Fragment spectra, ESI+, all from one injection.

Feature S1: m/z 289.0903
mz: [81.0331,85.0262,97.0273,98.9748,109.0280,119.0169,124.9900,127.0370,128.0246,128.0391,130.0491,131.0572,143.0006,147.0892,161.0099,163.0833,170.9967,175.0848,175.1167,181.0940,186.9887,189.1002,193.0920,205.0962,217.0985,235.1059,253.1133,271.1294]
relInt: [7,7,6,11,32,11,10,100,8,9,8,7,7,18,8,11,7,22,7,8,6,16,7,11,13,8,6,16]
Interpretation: Ion formula C12H17O8+; adduct and structure open. This scan alone may not settle the call. Some main peaks are unassigned, so the spectrum may be mixed. It comes off at 19 s.

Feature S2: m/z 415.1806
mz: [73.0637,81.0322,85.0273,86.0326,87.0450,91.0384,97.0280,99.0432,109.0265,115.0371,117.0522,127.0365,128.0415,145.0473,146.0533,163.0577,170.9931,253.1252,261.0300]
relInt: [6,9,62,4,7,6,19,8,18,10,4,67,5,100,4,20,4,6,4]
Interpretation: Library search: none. No confident formula. By mass alone: 91.0384 C3H7O3+, 87.0450 C4H7O2+. It comes off at 25 s.

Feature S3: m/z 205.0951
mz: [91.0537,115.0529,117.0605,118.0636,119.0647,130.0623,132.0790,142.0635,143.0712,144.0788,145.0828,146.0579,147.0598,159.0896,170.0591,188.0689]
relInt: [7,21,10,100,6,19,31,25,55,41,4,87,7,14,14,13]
ann: ["C7H7+",null,null,"C6H9NNa+ loss of C3H5NO2",null,"C7H9NNa+ loss of C2H5NO2","C7H11NNa+ loss of C2H3NO2","C8H9NNa+ loss of CH5NO2","C8H10NNa+•","C8H11NNa+ loss of CH3NO2",null,"C7H9NNaO+ loss of C2H5NO",null,"C8H12N2Na+ loss of CH2O2",null,"C9H11NNaO2+ loss of NH3"]
Interpretation: Likely formula C9H14N2O2 ([M+Na]+, ion C9H14N2NaO2+). Another ion of the same compound would help confirm this. It comes off at 58 s.

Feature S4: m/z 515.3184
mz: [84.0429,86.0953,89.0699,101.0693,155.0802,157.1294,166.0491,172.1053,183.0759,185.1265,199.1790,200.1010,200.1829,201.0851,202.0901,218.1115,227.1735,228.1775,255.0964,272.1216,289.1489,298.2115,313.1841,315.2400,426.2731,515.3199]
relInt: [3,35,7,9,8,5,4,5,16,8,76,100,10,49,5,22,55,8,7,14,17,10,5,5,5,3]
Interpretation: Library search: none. Formula candidates: C23H43N6O7+ (score 0.13, explains 83%). By mass alone: 89.0699 C3H9N2O+. It comes off at 188 s.

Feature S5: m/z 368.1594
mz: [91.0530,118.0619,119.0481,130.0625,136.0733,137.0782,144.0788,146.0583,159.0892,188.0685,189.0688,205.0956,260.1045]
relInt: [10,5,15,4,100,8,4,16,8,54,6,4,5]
ann: [null,"C3H8N3O2+",null,null,null,null,null,null,null,null,"C15H9+",null,null]
Interpretation: Likely YW dipeptide, NC(Cc1ccc(O)cc1)C(=O)NC(Cc1c[nH]c2ccccc12)C(=O)O or a close isomer (C20H21N3O4, [M+H]+). Class: Carboxylic acids and derivatives. It comes off at 200 s.
Candidates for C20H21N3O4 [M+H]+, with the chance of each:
  YW dipeptide, NC(Cc1ccc(O)cc1)C(=O)NC(Cc1c[nH]c2ccccc12)C(=O)O: 0.74
  none of these: 0.26

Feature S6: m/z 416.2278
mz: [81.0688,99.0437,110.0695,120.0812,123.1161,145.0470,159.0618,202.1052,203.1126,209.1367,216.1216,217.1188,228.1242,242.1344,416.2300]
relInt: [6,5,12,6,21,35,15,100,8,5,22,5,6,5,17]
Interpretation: Ion formula C20H34NO8+; adduct and structure open. This scan alone may not settle the call. Some main peaks are unassigned, so the spectrum may be mixed. It comes off at 208 s.

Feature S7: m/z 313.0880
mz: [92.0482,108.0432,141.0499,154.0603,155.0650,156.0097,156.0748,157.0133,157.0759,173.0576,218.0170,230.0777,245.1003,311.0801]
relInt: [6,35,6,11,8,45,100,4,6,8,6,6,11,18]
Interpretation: Ion formula probably C12H15N4O4S+. What was isolated is the M+2 isotope of that ion. It comes off at 261 s.

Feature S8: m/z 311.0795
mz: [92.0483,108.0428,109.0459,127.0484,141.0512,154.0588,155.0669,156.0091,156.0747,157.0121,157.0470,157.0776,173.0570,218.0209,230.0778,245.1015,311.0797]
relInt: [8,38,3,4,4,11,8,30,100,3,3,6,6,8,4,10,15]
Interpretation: Ion formula probably C12H15N4O4S+. This scan alone may not settle the call. Some main peaks are unassigned, so the spectrum may be mixed. It comes off at 262 s.

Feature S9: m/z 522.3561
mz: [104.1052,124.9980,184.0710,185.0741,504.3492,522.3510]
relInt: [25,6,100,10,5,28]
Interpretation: Ion formula C26H53NO7P+; adduct and structure open. This scan alone may not settle the call. It comes off at 430 s.

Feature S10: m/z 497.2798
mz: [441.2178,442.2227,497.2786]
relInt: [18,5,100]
ann: ["C24H35NaO4P+ loss of C4H8",null,"C28H43NaO4P+ precursor"]
Interpretation: [M+Na]+ of C28H43O4P; best candidate, uncertain: bis(2,4-ditert-butylphenyl) hydrogen phosphate, CC(C)(C)c1ccc(OP(=O)(O)Oc2ccc(C(C)(C)C)cc2C(C)(C)C)c(C(C)(C)C)c1. Class: Organic phosphoric acids and derivatives. Another ion of the same compound would help confirm this. It comes off at 492 s.

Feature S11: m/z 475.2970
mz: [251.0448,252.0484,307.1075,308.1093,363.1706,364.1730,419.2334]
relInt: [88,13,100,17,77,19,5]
ann: [null,null,"C16H20O4P+",null,"C20H28O4P+",null,"C24H36O4P+ loss of C4H8"]
Interpretation: Likely formula C28H43O4P ([M+H]+, ion C28H44O4P+). This scan alone may not settle the call. It comes off at 493 s.
Candidates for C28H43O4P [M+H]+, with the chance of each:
  bis(2,4-ditert-butylphenyl) hydrogen phosphate, CC(C)(C)c1ccc(OP(=O)(O)Oc2ccc(C(C)(C)C)cc2C(C)(C)C)c(C(C)(C)C)c1: 0.36
  bis(2,6-ditert-butylphenyl) hydrogen phosphate, CC(C)(C)c1cccc(C(C)(C)C)c1OP(=O)(O)Oc1c(C(C)(C)C)cccc1C(C)(C)C: 0.05
  bis(4-tert-butylphenyl) 2-ethylhexyl phosphate, CCCCC(CC)COP(=O)(Oc1ccc(C(C)(C)C)cc1)Oc1ccc(C(C)(C)C)cc1: 0.03
  CC(C)(C)CC(C)(C)c1ccc(OP(=O)(O)Oc2ccc(C(C)(C)CC(C)(C)C)cc2)cc1: 0.03
  none of these: 0.53

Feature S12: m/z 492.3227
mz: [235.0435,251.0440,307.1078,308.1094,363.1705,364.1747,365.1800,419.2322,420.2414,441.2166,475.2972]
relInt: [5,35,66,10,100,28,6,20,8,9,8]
ann: [null,null,"C16H20O4P+",null,"C20H28O4P+",null,null,"C24H36O4P+ loss of C4H11N",null,null,"C28H44O4P+ loss of NH3"]
Interpretation: [M+NH4]+ of C28H43O4P; best candidate, uncertain: bis(2,4-ditert-butylphenyl) hydrogen phosphate, CC(C)(C)c1ccc(OP(=O)(O)Oc2ccc(C(C)(C)C)cc2C(C)(C)C)c(C(C)(C)C)c1. Class: Organic phosphoric acids and derivatives. It comes off at 493 s.
Candidates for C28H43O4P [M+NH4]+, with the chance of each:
  bis(2,4-ditert-butylphenyl) hydrogen phosphate, CC(C)(C)c1ccc(OP(=O)(O)Oc2ccc(C(C)(C)C)cc2C(C)(C)C)c(C(C)(C)C)c1: 0.63
  bis(2,6-ditert-butylphenyl) hydrogen phosphate, CC(C)(C)c1cccc(C(C)(C)C)c1OP(=O)(O)Oc1c(C(C)(C)C)cccc1C(C)(C)C: 0.04
  bis(3,5-ditert-butylphenyl) hydrogen phosphate, CC(C)(C)c1cc(OP(=O)(O)Oc2cc(C(C)(C)C)cc(C(C)(C)C)c2)cc(C(C)(C)C)c1: 0.03
  none of these: 0.30

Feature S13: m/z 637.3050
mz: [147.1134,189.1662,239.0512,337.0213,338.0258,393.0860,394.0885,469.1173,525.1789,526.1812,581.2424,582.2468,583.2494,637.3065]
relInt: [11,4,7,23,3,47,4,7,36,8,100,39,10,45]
ann: [null,null,null,null,null,"C15H23O8P2+",null,"C21H27O8P2+","C25H35O8P2+",null,"C29H43O8P2+ loss of C4H8",null,null,"C33H51O8P2+ precursor"]
Interpretation: Ion formula probably C33H51O8P2+. It comes off at 526 s.
Candidates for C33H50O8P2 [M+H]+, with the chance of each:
  CC(C)(C)c1ccc(OP2(=O)OCC3(CO2)COP(=O)(Oc2ccc(C(C)(C)C)cc2C(C)(C)C)OC3)c(C(C)(C)C)c1: 0.47
  none of these: 0.53

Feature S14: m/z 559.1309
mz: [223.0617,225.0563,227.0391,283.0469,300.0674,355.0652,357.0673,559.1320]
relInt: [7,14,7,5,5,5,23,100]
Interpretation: Likely siloxane background ion. This scan alone may not settle the call. It comes off at 537 s.

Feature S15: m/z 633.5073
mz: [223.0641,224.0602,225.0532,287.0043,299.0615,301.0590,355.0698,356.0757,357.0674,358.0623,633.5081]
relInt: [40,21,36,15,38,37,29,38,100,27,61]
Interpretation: Ion formula C37H70NaO6+; adduct and structure open. This scan alone may not settle the call. It comes off at 571 s.

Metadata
Source given for the study: food metagenome
Mass spectrometer: maXis
Sample: setting: liquid; food category: beverage_nonalcoholic; method: C18 reverse phase UHPLC, ESI positive, Bruker maXis impact HD; extract: ethanol-water (9:1); material: beverage
Data set: GFOP - Food - Beverage - Data set 1
